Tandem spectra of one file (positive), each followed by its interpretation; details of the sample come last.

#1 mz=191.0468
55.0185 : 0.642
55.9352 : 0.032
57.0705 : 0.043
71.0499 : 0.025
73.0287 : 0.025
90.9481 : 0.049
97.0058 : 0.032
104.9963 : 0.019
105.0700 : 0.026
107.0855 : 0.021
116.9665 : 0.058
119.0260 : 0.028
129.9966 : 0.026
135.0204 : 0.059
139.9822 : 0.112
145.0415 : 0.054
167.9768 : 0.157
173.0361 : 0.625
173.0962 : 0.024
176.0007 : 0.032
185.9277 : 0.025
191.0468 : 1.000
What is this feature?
Tentative composition C7H12O4P+. RT = 0.3 min.
Assigned peaks: m/z 191.0468 precursor; m/z 173.0361 C7H10O3P+ (H2O lost); m/z 135.0204 C4H8O3P+ (C3H4O lost); m/z 97.0058 CH6O3P+ (C6H6O lost); m/z 57.0705 C4H9+ (C3H3O4P lost); m/z 55.0185 C3H3O+ (C4H9O3P lost)

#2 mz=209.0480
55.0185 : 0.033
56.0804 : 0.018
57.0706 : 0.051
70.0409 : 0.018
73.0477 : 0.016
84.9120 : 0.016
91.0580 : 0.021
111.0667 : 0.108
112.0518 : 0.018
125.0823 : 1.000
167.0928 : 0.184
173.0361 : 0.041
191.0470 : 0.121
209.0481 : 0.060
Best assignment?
Likely inorganic or metal-containing ion. A better scan would help confirm this. RT = 0.3 min

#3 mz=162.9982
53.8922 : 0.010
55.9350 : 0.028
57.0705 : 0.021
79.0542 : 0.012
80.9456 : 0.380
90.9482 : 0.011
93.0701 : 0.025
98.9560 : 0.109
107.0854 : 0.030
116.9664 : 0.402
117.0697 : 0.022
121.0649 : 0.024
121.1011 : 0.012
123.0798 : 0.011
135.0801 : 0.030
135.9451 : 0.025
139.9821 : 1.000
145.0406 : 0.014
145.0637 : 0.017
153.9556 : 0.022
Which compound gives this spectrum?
Likely inorganic or metal-containing ion. RT = 0.4 min

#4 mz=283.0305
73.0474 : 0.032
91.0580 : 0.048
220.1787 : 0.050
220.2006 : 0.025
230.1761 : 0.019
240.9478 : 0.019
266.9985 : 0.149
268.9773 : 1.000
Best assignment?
Likely inorganic or metal-containing ion. RT = 0.4 min

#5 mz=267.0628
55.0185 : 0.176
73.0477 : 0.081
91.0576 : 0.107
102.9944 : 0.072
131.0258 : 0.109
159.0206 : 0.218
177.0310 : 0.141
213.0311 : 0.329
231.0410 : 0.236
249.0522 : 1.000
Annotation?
Tentatively 3-[bis(2-carboxyethyl)phosphoryl]propanoic acid, O=C(O)CCP(=O)(CCC(=O)O)CCC(=O)O (C9H15O7P, [M+H]+). Class: Carboxylic acids and derivatives. RT = 0.4 min.
Assigned peaks: m/z 249.0522 C9H14O6P+ (H2O lost); m/z 213.0311 C9H10O4P+ (3 H2O lost); m/z 177.0310 C6H10O4P+ (C3H6O3 lost); m/z 159.0206 C6H8O3P+ (C3H8O4 lost); m/z 55.0185 C3H3O+
Ranked candidates for C9H15O7P [M+H]+: 3-[bis(2-carboxyethyl)phosphoryl]propanoic acid, O=C(O)CCP(=O)(CCC(=O)O)CCC(=O)O (0.55); none of these (0.45)

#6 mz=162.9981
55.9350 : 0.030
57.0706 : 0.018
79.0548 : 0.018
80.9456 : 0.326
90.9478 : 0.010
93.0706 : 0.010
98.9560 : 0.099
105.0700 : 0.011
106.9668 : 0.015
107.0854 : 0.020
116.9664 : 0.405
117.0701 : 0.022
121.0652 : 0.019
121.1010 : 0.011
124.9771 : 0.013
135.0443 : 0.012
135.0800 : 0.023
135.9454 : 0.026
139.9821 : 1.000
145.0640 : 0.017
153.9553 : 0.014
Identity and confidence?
Likely inorganic or metal-containing ion. RT = 0.3 min

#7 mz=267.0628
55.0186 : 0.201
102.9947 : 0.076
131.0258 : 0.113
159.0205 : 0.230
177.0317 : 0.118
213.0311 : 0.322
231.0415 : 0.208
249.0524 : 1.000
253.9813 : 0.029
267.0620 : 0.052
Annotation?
Tentatively 3-[bis(2-carboxyethyl)phosphoryl]propanoic acid, O=C(O)CCP(=O)(CCC(=O)O)CCC(=O)O (C9H15O7P, [M+H]+). Class: Carboxylic acids and derivatives. RT = 0.4 min.
Assigned peaks: m/z 267.0620 precursor; m/z 249.0524 C9H14O6P+ (H2O lost); m/z 231.0415 C9H12O5P+ (2 H2O lost); m/z 213.0311 C9H10O4P+ (3 H2O lost); m/z 177.0317 C6H10O4P+ (C3H6O3 lost); m/z 159.0205 C6H8O3P+ (C3H8O4 lost); m/z 55.0186 C3H3O+
Ranked candidates for C9H15O7P [M+H]+: 3-[bis(2-carboxyethyl)phosphoryl]propanoic acid, O=C(O)CCP(=O)(CCC(=O)O)CCC(=O)O (0.55); none of these (0.45)

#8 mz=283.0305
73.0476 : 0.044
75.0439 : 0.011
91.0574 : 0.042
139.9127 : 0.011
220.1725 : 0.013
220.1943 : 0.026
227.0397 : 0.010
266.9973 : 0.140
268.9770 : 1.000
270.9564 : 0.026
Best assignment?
Likely inorganic or metal-containing ion. RT = 0.3 min

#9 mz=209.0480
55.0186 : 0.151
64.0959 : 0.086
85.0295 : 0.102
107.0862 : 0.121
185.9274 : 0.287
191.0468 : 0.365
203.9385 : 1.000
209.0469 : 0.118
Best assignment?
Likely inorganic or metal-containing ion. A better scan would help confirm this. RT = 0.4 min

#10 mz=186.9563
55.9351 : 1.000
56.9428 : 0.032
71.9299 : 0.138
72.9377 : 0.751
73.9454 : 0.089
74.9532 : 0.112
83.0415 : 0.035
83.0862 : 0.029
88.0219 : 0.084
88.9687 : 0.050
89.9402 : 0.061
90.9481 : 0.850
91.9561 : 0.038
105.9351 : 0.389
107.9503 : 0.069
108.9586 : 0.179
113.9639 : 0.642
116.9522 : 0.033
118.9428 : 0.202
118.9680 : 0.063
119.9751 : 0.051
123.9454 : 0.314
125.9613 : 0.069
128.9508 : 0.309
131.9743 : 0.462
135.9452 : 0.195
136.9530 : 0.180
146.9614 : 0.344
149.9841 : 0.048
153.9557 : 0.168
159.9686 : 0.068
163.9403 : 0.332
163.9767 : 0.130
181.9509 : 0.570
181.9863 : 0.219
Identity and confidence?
Likely inorganic or metal-containing ion. RT = 0.3 min

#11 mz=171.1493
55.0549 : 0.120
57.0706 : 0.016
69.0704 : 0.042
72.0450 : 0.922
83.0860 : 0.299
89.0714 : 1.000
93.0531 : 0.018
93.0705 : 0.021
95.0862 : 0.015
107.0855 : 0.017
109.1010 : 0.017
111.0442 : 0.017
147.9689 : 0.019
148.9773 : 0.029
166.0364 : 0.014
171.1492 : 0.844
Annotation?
Likely formula C9H18N2O ([M+H]+, ion C9H19N2O+). RT = 0.4 min.
Assigned peaks: m/z 171.1492 precursor; m/z 89.0714 C3H9N2O+ (C6H10 lost); m/z 83.0860 C6H11+ (C3H8N2O lost); m/z 72.0450 C3H6NO+ (C6H13N lost); m/z 69.0704 C5H9+ (C4H10N2O lost); m/z 55.0549 C4H7+ (C5H12N2O lost)
Ranked candidates for C9H18N2O [M+H]+: 3-Cyclohexyl-1,1-dimethylurea, CN(C)C(=O)NC1CCCCC1 (0.24); none of these (0.76)

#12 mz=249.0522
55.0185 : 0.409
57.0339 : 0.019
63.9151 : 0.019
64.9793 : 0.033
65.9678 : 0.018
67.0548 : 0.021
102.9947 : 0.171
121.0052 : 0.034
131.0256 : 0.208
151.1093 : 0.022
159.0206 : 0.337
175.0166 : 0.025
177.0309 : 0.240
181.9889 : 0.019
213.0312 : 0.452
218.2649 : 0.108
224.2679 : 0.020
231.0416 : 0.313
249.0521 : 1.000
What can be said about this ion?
Tentative composition C9H14O6P+. RT = 0.4 min.
Assigned peaks: m/z 249.0521 precursor; m/z 231.0416 C9H12O5P+ (H2O lost); m/z 213.0312 C9H10O4P+ (2 H2O lost); m/z 177.0309 C6H10O4P+ (C3H4O2 lost); m/z 175.0166 C6H8O4P+ (C3H6O2 lost); m/z 159.0206 C6H8O3P+ (C3H6O3 lost); m/z 121.0052 C3H6O3P+ (C6H8O3 lost); m/z 67.0548 C5H7+ (C4H7O6P lost); m/z 57.0339 C3H5O+ (C6H9O5P lost); m/z 55.0185 C3H3O+ (C6H11O5P lost)
Ranked candidates for C9H15O7P [M+H-H2O]+: 3-[bis(2-carboxyethyl)phosphoryl]propanoic acid, O=C(O)CCP(=O)(CCC(=O)O)CCC(=O)O (0.30); none of these (0.70)

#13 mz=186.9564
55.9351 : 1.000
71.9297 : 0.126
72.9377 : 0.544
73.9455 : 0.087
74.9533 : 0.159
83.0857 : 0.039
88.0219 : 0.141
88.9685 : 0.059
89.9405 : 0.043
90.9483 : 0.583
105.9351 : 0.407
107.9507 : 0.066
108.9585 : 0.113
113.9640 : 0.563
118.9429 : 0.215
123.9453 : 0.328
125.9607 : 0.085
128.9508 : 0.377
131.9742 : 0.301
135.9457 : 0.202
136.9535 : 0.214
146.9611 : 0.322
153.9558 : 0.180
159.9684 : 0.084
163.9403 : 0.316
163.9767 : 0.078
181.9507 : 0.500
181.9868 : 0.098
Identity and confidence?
Likely inorganic or metal-containing ion. RT = 0.4 min

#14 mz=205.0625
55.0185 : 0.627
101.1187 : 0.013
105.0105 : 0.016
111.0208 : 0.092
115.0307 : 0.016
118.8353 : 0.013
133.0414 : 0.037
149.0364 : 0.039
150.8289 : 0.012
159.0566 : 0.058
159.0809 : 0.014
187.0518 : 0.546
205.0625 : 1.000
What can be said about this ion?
Neutral losses: H2O to 187.0518. Fragments with one fitting formula: 55.0185 C3H3O+. Formula candidates: C8H14O4P+ (86% of fragment height); C13H10NaO+ (64% of fragment height); C9H14ClO3+ (78% of fragment height). RT = 0.3 min

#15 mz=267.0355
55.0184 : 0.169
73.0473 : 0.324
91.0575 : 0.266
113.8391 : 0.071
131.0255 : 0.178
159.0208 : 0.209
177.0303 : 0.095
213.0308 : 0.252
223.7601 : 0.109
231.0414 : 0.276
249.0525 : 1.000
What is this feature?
Likely siloxane background ion. A better scan would help confirm this. RT = 0.3 min

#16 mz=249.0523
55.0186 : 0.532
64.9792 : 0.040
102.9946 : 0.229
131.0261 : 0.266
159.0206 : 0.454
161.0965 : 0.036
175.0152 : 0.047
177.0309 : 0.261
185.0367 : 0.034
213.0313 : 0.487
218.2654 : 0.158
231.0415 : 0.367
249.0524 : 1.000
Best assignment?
Tentative composition C9H14O6P+. RT = 0.4 min.
Assigned peaks: m/z 249.0524 precursor; m/z 231.0415 C9H12O5P+ (H2O lost); m/z 213.0313 C9H10O4P+ (2 H2O lost); m/z 185.0367 C8H10O3P+ (CH2O2 + H2O lost); m/z 177.0309 C6H10O4P+ (C3H4O2 lost); m/z 175.0152 C6H8O4P+ (C3H6O2 lost); m/z 159.0206 C6H8O3P+ (C3H6O3 lost); m/z 55.0186 C3H3O+ (C6H11O5P lost)
Ranked candidates for C9H15O7P [M+H-H2O]+: 3-[bis(2-carboxyethyl)phosphoryl]propanoic acid, O=C(O)CCP(=O)(CCC(=O)O)CCC(=O)O (0.30); none of these (0.70)

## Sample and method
MS platform: Q Exactive HF
Study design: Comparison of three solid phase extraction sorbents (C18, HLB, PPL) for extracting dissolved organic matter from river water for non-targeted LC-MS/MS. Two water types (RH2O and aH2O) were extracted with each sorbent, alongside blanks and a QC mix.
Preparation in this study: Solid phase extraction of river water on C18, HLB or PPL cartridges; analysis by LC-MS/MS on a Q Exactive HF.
Sample metadata: run type: pooled QC
Data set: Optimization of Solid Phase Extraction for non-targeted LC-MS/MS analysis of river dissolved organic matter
